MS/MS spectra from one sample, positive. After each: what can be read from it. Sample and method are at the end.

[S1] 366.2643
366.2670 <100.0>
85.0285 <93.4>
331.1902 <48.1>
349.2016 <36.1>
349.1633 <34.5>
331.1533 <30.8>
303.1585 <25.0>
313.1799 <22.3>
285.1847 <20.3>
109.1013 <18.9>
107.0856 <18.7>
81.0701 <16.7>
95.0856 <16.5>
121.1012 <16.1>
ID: By mass alone: 109.1013 C8H13+, 107.0856 C8H11+, 95.0856 C7H11+, 85.0285 C4H5O2+, 81.0701 C6H9+. Formula: undetermined. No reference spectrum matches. tR 8.2 min.

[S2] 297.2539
297.2541 <100.0> [precursor]
252.2325 <49.5> [C16H30NO+]
84.0446 <38.8> [C4H6NO+]
98.0602 <36.7> [C5H8NO+]
129.0659 <14.3> [C5H9N2O2+]
269.2589 <4.6> [C16H33N2O+]
101.0710 <2.9> [C4H9N2O+]
85.1014 <2.7> [C6H13+]
107.0856 <2.1> [C8H11+]
ID: Ion C17H33N2O2+, likely [M+H]+ of C17H32N2O2; structure open. (p = 0.78). tR 8.3 min.

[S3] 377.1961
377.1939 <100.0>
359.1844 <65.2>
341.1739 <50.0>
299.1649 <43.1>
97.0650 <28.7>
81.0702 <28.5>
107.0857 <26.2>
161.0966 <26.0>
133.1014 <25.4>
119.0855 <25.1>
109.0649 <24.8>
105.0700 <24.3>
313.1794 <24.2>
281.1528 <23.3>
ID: Mass differences fit CH2O2 + H2O to 313.1794. By mass alone: 119.0855 C9H11+, 109.0649 C7H9O+, 107.0857 C8H11+, 105.0700 C8H9+, 97.0650 C6H9O+, 81.0702 C6H9+. Formula: undetermined. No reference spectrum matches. tR 8.3 min.

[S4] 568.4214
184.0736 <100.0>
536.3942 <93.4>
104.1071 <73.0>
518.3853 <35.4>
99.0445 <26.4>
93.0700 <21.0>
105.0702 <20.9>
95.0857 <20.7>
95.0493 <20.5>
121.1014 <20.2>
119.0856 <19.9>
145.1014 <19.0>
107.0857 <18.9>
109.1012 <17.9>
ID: By mass alone: 119.0856 C9H11+, 109.1012 C8H13+, 107.0857 C8H11+, 105.0702 C8H9+, 104.1071 C5H14NO+, 99.0445 C5H7O2+, 95.0857 C7H11+, 95.0493 C6H7O+, 93.0700 C7H9+. Commonly read as 104.1071 (choline), though other structures fit. Formula: undetermined. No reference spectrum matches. tR 8.3 min.

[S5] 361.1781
161.0963 <100.0> [C11H13O+]
127.0390 <71.2> [C6H7O3+]
235.1695 <43.2> [C15H23O2+]
179.1070 <43.0> [C11H15O2+]
163.0755 <34.8> [C10H11O2+]
107.0856 <30.8> [C8H11+]
159.1169 <30.2> [C12H15+]
109.1013 <28.5> [C8H13+]
133.1012 <28.1>
135.0806 <26.7>
121.1013 <25.5>
329.1751 <23.8>
205.1222 <23.4>
149.0963 <23.1> [C10H13O+]
ID: Tentative composition C18H30ClO5+. Another ion of the same compound would help confirm this. (p = 0.64). tR 8.3 min.

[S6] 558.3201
184.0736 <100.0> [C5H15NO4P+]
104.1071 <84.4> [C5H14NO+]
117.0912 <32.0> [C6H13O2+]
86.0966 <21.4> [C5H12N+]
540.3078 <18.3> [C28H47NO7P+]
175.1333 <14.7> [C9H19O3+]
124.9999 <8.0> [C2H6O4P+]
115.0758 <7.6> [C6H11O2+]
233.1749 <5.6> [C12H25O4+]
93.0700 <4.7> [C7H9+]
107.0858 <4.6> [C8H11+]
105.0700 <4.4> [C8H9+]
81.0700 <4.4> [C6H9+]
95.0855 <4.3> [C7H11+]
ID: A weak lead: LPC 20:5;O, C28H48NO8P, [M+H]+. (p = 0.58). tR 8.4 min.

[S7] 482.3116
104.1071 <100.0> [C5H14NO+]
482.3118 <71.9> [precursor]
132.1020 <19.5> [C6H14NO2+]
86.0966 <4.5> [C5H12N+]
ID: Tentative composition C26H44NO7+. This scan alone may not settle the call. (p = 0.87). tR 8.7 min.

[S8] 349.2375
332.1938 <100.0>
331.1905 <51.4>
81.0702 <45.0> [C6H9+]
105.0700 <42.4> [C8H9+]
119.0857 <41.9> [C9H11+]
107.0856 <41.6> [C8H11+]
145.1013 <38.3>
91.0544 <38.0> [C7H7+]
117.0699 <37.2> [C9H9+]
151.0755 <36.5> [C9H11O2+]
131.0858 <36.5> [C10H11+]
93.0700 <35.8> [C7H9+]
133.1012 <35.2>
169.1013 <34.3> [C13H13+]
ID: Ion C21H33O4+, likely [M+H]+ of C21H32O4; structure open. (p = 0.85). tR 8.8 min.

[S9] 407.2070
161.0963 <100.0> [C11H13O+]
245.1174 <57.1> [C15H17O3+]
99.0443 <26.9> [C5H7O2+]
81.0701 <21.9> [C6H9+]
109.0649 <19.0> [C7H9O+]
175.1118 <13.6> [C12H15O+]
131.0706 <13.4> [C6H11O3+]
147.0805 <9.7> [C10H11O+]
159.0807 <8.7> [C11H11O+]
133.0651 <8.4> [C9H9O+]
135.0807 <8.4>
95.0493 <8.3> [C6H7O+]
105.0701 <7.9> [C8H9+]
119.0857 <7.7> [C9H11+]
ID: Tentative composition C22H31O7+. (p = 0.81). tR 8.9 min.

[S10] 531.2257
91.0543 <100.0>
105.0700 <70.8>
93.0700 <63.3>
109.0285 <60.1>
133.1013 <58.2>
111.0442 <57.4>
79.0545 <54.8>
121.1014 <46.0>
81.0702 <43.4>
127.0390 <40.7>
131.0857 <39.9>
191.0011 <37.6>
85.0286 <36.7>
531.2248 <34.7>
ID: Formula candidates: C25H39O10S+ 0.75. The first would be C25H38O10S as [M+H]+. Assuming C25H39O10S+: fragments: 191.0011 C6H7O5S+, 131.0857 C10H11+, 127.0390 C6H7O3+, 111.0442 C6H7O2+, 109.0285 C6H5O2+, 105.0700 C8H9+, 93.0700 C7H9+, 91.0543 C7H7+, 85.0286 C4H5O2+, 81.0702 C6H9+, 79.0545 C6H7+. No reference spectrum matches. tR 8.9 min.

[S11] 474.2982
104.1071 <100.0> [C5H14NO+]
474.2989 <13.2> [precursor]
184.0735 <12.9> [C5H15NO4P+]
86.0966 <10.0> [C5H12N+]
124.9999 <7.0> [C2H6O4P+]
ID: Tentative composition C24H45NO6P+. Class: Glycerophospholipids. (p = 0.74). tR 9.0 min.

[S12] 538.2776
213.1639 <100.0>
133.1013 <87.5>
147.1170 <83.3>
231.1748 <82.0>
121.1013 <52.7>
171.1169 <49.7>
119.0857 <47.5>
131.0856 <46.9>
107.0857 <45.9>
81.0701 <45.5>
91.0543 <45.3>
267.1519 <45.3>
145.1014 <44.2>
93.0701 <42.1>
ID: By mass alone: 171.1169 C13H15+, 147.1170 C11H15+, 131.0856 C10H11+, 119.0857 C9H11+, 107.0857 C8H11+, 93.0701 C7H9+, 91.0543 C7H7+, 81.0701 C6H9+. Commonly read as 91.0543 (benzyl or tropylium), though other structures fit. Formula candidates: C29H41NNaO7+ 0.18. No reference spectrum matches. tR 9.3 min.

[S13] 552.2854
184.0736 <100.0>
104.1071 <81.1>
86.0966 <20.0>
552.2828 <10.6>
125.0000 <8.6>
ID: By mass alone: 104.1071 C5H14NO+, 86.0966 C5H12N+. Commonly read as 104.1071 (choline), though other structures fit. Formula: undetermined. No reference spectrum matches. tR 9.4 min.

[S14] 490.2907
104.1071 <100.0> [C5H14NO+]
431.2180 <59.0> [C19H37NaO7P+]
109.0650 <23.4> [C7H9O+]
81.0701 <21.2> [C6H9+]
95.0857 <20.9> [C7H11+]
490.2859 <20.6> [precursor]
109.1014 <19.9> [C8H13+]
133.1013 <19.2>
135.0808 <18.3>
95.0492 <18.0> [C6H7O+]
119.0856 <17.8> [C9H11+]
107.0857 <17.4> [C8H11+]
145.1017 <17.4>
93.0701 <17.3> [C7H9+]
ID: Likely the lipid LPC 14:0 (C22H46NO7P, [M+Na]+). (p = 0.73). tR 9.5 min.

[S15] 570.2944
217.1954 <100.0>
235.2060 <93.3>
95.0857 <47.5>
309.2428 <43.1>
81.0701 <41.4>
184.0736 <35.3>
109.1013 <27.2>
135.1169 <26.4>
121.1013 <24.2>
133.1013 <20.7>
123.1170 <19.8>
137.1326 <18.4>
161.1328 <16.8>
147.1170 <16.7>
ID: By mass alone: 161.1328 C12H17+, 147.1170 C11H15+, 137.1326 C10H17+, 135.1169 C10H15+, 123.1170 C9H15+, 109.1013 C8H13+, 95.0857 C7H11+, 81.0701 C6H9+. Formula candidates: C27H45N3O8P+ 0.22; C28H45ClN3O7+ 0.10; C25H48NO11S+ 0.09. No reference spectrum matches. tR 9.7 min.

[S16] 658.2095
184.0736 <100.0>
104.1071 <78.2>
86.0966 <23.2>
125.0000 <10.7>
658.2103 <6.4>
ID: By mass alone: 104.1071 C5H14NO+, 86.0966 C5H12N+. Commonly read as 104.1071 (choline), though other structures fit. Formula: undetermined. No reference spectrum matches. tR 9.8 min.

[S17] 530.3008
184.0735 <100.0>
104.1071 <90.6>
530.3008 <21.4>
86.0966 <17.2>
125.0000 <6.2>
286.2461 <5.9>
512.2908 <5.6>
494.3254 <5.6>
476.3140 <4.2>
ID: By mass alone: 104.1071 C5H14NO+, 86.0966 C5H12N+. Commonly read as 104.1071 (choline), though other structures fit. Formula: undetermined. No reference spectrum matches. tR 9.8 min.

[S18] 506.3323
217.1954 <100.0> [C16H25+]
235.2058 <85.3> [C16H27O+]
95.0856 <72.3> [C7H11+]
81.0702 <54.7> [C6H9+]
109.1013 <43.0> [C8H13+]
426.3219 <41.7> [C24H44NO5+]
121.1013 <37.6>
107.0855 <35.2> [C8H11+]
133.1013 <33.0>
93.0701 <31.6> [C7H9+]
161.1326 <31.3> [C12H17+]
135.1170 <30.6> [C10H15+]
119.0856 <28.3> [C9H11+]
147.1168 <26.6> [C11H15+]
ID: Tentative composition C25H48NO9+. (p = 0.82). tR 9.8 min.

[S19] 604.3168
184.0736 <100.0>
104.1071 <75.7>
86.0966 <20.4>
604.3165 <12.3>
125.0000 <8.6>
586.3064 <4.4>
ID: By mass alone: 104.1071 C5H14NO+, 86.0966 C5H12N+. Commonly read as 104.1071 (choline), though other structures fit. Formula: undetermined. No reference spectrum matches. tR 9.9 min.

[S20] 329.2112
311.1648 <100.0>
215.1070 <98.1> [C14H15O2+]
207.0654 <85.5>
121.1013 <60.5>
147.0441 <57.2> [C9H7O2+]
87.0442 <57.1> [C4H7O2+]
81.0701 <55.7> [C6H9+]
117.0548 <51.5> [C5H9O3+]
95.0856 <49.7> [C7H11+]
107.0492 <43.7> [C7H7O+]
107.0856 <42.6> [C8H11+]
93.0700 <42.4> [C7H9+]
105.0699 <40.1> [C8H9+]
199.1120 <39.0> [C14H15O+]
ID: The ion is C21H29O3+. (p = 0.93). tR 10.1 min.

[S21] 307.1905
289.1806 <100.0> [C18H25O3+]
163.0755 <92.3> [C10H11O2+]
107.0857 <30.5> [C8H11+]
109.1014 <27.9> [C8H13+]
233.1536 <26.7> [C15H21O2+]
81.0701 <24.8> [C6H9+]
93.0700 <20.6> [C7H9+]
135.0806 <20.5>
307.1918 <20.3> [precursor]
119.0858 <20.2> [C9H11+]
125.0962 <19.8> [C8H13O+]
95.0857 <19.0> [C7H11+]
79.0545 <17.2> [C6H7+]
133.1013 <16.4>
ID: A weak lead: FA 18:5;O2, C18H26O4, [M+H]+. (p = 0.56). tR 10.2 min.

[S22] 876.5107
195.1017 <100.0> [C11H15O3+]
213.1117 <97.6> [C11H17O4+]
177.0913 <78.7> [C11H13O2+]
149.0962 <59.5> [C10H13O+]
161.0964 <49.6> [C11H13O+]
139.0754 <47.8> [C8H11O2+]
133.1013 <47.2>
85.0651 <45.9> [C5H9O+]
107.0858 <43.4> [C8H11+]
145.1010 <40.7>
823.4634 <36.3> [C47H67O12+]
95.0857 <35.9> [C7H11+]
167.1068 <35.3> [C10H15O2+]
257.1557 <34.3>
ID: Tentatively CC1=CC(C)CC2(C)CCC(O2)C23CCC(C)(CC(O2)C2OC(C)(CC2=O)C2OC4(CCCC(O4)C(C)C(=O)OC4CC(C5(O)OCCC(C)C5O)OC4C=C1)CCC2O)O3 or a related isomer (C47H70O14, [M+NH4]+). (p = 0.51). tR 10.2 min.

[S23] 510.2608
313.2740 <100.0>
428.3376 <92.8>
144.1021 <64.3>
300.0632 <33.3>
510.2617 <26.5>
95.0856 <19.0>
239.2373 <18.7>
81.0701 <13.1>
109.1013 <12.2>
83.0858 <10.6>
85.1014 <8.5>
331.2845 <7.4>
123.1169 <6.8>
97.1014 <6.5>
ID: By mass alone: 144.1021 C7H14NO2+, 123.1169 C9H15+, 109.1013 C8H13+, 97.1014 C7H13+, 95.0856 C7H11+, 85.1014 C6H13+, 83.0858 C6H11+, 81.0701 C6H9+. Formula: undetermined. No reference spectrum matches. tR 10.3 min.

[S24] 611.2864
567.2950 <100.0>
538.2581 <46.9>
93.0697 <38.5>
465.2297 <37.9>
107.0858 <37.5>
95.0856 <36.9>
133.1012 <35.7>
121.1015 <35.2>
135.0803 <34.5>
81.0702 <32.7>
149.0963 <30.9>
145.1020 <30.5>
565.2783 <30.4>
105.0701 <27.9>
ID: Mass differences fit C6H10O4 to 465.2297. By mass alone: 149.0963 C10H13O+, 107.0858 C8H11+, 105.0701 C8H9+, 95.0856 C7H11+, 93.0697 C7H9+, 81.0702 C6H9+. Formula candidates: C35H47O5S2+ 0.21. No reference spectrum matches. tR 10.4 min.

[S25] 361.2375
95.0856 <100.0> [C7H11+]
109.0649 <98.1> [C7H9O+]
81.0701 <65.0> [C6H9+]
135.0805 <64.1>
91.0543 <59.2> [C7H7+]
93.0699 <55.4> [C7H9+]
119.0856 <46.1> [C9H11+]
79.0545 <37.1> [C6H7+]
131.0857 <37.1> [C10H11+]
107.0856 <36.0> [C8H11+]
117.0699 <35.0> [C9H9+]
147.0806 <33.1> [C10H11O+]
105.0700 <33.1> [C8H9+]
123.0805 <27.7> [C8H11O+]
ID: Ion C22H33O4+, likely [M+H]+ of C22H32O4; structure open. (p = 0.77). tR 10.5 min.

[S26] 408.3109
133.1012 <100.0>
109.0650 <88.1> [C7H9O+]
241.2167 <51.0> [C15H29O2+]
135.0807 <48.2>
159.0806 <42.1> [C11H11O+]
195.1231 <39.6>
131.0857 <36.1> [C10H11+]
107.0856 <35.6> [C8H11+]
149.0962 <34.5> [C10H13O+]
81.0700 <28.2> [C6H9+]
93.0699 <26.1> [C7H9+]
109.1014 <24.5> [C8H13+]
89.0598 <24.0>
121.1012 <23.3>
ID: Ion C24H42NO4+, likely [M+NH4]+ of C24H38O4; structure open. This scan alone may not settle the call. (p = 0.84). tR 10.7 min.

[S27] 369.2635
107.0492 <100.0> [C7H7O+]
149.0963 <82.6> [C10H13O+]
236.1728 <68.3>
149.1326 <51.9> [C11H17+]
245.1752 <46.9> [C13H25O4+]
107.0855 <33.3> [C8H11+]
167.1431 <31.7> [C11H19O+]
93.0701 <30.8> [C7H9+]
121.1013 <30.6>
177.0915 <30.3> [C11H13O2+]
235.1691 <29.4> [C15H23O2+]
79.0544 <27.2> [C6H7+]
131.0856 <26.2> [C10H11+]
81.0701 <24.5> [C6H9+]
ID: Ion C21H37O5+, likely [M+H]+ of C21H36O5; structure open. (p = 0.80). tR 10.8 min.

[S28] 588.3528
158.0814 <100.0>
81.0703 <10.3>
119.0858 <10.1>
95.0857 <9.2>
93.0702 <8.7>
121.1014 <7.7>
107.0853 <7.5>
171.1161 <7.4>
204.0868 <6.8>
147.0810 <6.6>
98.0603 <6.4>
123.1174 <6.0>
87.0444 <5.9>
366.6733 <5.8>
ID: Formula candidates: C33H50NO8+ 0.69. Assuming C33H50NO8+: assigned ions: 204.0868 C8H14NO5+, 171.1161 C13H15+, 158.0814 C7H12NO3+, 147.0810 C10H11O+, 123.1174 C9H15+, 119.0858 C9H11+, 107.0853 C8H11+, 98.0603 C5H8NO+, 95.0857 C7H11+, 93.0702 C7H9+, 87.0444 C4H7O2+, 81.0703 C6H9+. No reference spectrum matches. tR 10.8 min.

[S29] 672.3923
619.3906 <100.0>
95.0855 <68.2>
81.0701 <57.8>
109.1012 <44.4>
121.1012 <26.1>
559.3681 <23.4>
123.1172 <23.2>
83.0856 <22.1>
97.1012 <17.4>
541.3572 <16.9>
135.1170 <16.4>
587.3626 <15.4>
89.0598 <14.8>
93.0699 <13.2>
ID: By mass alone: 135.1170 C10H15+, 123.1172 C9H15+, 109.1012 C8H13+, 97.1012 C7H13+, 95.0855 C7H11+, 93.0699 C7H9+, 89.0598 C4H9O2+, 83.0856 C6H11+, 81.0701 C6H9+. Formula: undetermined. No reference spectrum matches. tR 11.1 min.

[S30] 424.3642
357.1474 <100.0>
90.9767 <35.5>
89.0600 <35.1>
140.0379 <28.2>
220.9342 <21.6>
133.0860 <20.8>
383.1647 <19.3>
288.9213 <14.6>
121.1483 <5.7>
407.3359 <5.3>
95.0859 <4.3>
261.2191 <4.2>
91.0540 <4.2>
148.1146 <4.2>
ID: The ion is C22H50NO6+. Much of the strong signal is not assigned to this ion. tR 13.0 min.

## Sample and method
Source given for the study: Ocean Environmental Samples
Acquired on: Q Exactive
Sample: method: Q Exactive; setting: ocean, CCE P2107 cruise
Data set: 220420 CCEP2107JA EnvMetabOrbi
